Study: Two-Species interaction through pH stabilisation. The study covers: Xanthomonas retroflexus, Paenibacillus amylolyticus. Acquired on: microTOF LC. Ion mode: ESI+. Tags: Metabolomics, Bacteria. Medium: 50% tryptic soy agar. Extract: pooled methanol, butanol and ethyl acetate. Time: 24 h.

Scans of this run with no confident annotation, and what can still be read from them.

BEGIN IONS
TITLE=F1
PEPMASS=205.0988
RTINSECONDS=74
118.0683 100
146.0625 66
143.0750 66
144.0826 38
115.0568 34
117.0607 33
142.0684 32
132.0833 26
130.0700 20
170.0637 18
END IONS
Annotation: Tentative composition C11H13N2O2+. This scan alone may not settle the call.

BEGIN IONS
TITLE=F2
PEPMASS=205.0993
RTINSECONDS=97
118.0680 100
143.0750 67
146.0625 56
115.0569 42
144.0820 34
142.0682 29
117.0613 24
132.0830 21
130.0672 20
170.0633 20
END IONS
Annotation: Likely formula C11H12N2O2 ([M+H]+, ion C11H13N2O2+).

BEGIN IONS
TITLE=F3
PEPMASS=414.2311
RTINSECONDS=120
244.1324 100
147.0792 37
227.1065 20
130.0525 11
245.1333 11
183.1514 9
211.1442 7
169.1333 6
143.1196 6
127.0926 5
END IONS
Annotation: Likely formula C18H31N5O6 ([M+H]+, ion C18H32N5O6+). This scan alone may not settle the call. (p = 0.72).
Candidates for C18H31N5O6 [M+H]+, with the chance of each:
CCC(C)C(NC(=O)CN)C(=O)N1CCCC1C(=O)NC(CCC(N)=O)C(=O)O (in silico): 0.08
CC(C)CC(NC(=O)CN)C(=O)N1CCCC1C(=O)NC(CCC(N)=O)C(=O)O (in silico): 0.04
none of these: 0.88
Assigned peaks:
143.1196 C7H15N2O+
183.1514 C10H19N2O+
211.1442 C11H19N2O2+
